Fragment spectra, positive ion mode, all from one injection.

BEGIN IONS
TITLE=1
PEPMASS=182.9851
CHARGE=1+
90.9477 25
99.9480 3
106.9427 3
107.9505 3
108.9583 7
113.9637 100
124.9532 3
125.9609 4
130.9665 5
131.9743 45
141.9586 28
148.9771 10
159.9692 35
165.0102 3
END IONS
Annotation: Likely inorganic or metal-containing ion. Estimated probability 0.80. Retention 13.5 min.

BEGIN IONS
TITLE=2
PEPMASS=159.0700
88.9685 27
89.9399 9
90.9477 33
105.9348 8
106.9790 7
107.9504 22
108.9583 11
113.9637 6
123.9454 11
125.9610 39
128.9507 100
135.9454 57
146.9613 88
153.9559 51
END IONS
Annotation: Likely inorganic or metal-containing ion. Estimated probability 0.80. Retention 13.6 min.

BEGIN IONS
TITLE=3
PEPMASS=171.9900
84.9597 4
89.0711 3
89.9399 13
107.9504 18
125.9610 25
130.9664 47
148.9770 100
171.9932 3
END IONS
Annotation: Likely inorganic or metal-containing ion. Estimated probability 0.80. Retention 13.6 min.

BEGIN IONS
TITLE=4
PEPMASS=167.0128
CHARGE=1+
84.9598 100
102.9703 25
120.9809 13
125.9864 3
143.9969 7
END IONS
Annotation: Likely inorganic or metal-containing ion. Estimated probability 0.80. Retention 13.7 min.

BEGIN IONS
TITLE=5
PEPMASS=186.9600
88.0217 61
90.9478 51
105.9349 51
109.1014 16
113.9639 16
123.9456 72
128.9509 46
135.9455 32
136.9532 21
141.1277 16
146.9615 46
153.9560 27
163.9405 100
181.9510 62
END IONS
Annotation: Likely inorganic or metal-containing ion. Estimated probability 0.80. Retention 13.8 min.

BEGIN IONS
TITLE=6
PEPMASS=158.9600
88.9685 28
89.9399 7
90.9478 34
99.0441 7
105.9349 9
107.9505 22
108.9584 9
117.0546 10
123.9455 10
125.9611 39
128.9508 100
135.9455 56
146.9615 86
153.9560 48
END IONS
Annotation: Likely inorganic or metal-containing ion. Estimated probability 0.80. Retention 14.0 min.

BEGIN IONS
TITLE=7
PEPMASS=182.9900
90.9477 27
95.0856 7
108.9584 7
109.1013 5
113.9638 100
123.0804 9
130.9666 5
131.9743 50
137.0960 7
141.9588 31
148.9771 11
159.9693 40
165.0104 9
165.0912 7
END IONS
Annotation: Likely inorganic or metal-containing ion. Estimated probability 0.80. Retention 14.0 min.

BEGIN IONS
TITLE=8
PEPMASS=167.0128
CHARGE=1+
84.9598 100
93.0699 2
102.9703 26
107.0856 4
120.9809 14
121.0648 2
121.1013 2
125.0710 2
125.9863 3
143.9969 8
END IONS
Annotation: Likely inorganic or metal-containing ion. Estimated probability 0.80. Retention 14.0 min.

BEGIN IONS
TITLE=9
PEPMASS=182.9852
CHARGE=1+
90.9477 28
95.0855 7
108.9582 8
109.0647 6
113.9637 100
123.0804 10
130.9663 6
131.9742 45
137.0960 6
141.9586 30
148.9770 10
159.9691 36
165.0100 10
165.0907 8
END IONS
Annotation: Reads as iron adduct ion (FeC5H7N2O2+). This scan alone may not settle the call. Estimated probability 0.92. Retention 14.2 min.

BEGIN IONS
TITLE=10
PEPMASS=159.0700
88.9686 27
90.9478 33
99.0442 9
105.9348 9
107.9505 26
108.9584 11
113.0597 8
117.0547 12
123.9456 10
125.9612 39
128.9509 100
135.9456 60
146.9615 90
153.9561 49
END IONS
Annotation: Likely inorganic or metal-containing ion. This scan alone may not settle the call. Estimated probability 0.78. Retention 14.3 min.

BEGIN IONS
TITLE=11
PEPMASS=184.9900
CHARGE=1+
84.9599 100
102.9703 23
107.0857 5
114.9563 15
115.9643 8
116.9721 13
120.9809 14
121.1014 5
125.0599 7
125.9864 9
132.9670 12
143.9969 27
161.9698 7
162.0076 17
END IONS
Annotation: Likely inorganic or metal-containing ion. This scan alone may not settle the call. Estimated probability 0.74. Retention 14.3 min.

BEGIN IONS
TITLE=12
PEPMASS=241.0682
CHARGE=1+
101.0597 24 C5H9O2+
107.0856 23
111.0442 22 C6H7O2+
121.1011 20
135.0802 30
159.0656 35 C7H11O4+ (loss of C2H3NaO2)
163.0753 32
163.1119 20
177.0909 20
181.0473 94 C7H10NaO4+ (loss of C2H4O2)
181.0863 21
195.1014 24
223.1334 19
241.0681 100 C9H14NaO6+ (precursor)
END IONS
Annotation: [M+Na]+ of C9H14O6; a weak lead is triacetin, CC(=O)OCC(COC(C)=O)OC(C)=O or something close to it. Estimated probability 0.62. Retention 14.5 min.

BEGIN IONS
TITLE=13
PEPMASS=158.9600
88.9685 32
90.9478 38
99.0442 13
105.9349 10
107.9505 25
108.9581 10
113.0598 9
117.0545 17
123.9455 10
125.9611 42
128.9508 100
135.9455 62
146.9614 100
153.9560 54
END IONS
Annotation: Likely inorganic or metal-containing ion. Estimated probability 0.80. Retention 14.7 min.

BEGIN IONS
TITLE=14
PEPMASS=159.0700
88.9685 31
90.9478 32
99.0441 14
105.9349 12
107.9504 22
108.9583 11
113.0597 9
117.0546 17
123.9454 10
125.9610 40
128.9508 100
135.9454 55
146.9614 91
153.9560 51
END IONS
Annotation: Likely inorganic or metal-containing ion. This scan alone may not settle the call. Estimated probability 0.78. Retention 14.7 min.

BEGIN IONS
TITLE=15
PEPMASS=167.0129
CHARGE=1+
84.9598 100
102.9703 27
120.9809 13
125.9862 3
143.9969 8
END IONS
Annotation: Likely inorganic or metal-containing ion. Estimated probability 0.80. Retention 14.7 min.

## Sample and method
Source given for the study: environmental samples
Instrument: Q Exactive
Setting: coral reef, Moorea
Material: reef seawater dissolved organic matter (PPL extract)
Extract: solid-phase extraction (PPL)
Title: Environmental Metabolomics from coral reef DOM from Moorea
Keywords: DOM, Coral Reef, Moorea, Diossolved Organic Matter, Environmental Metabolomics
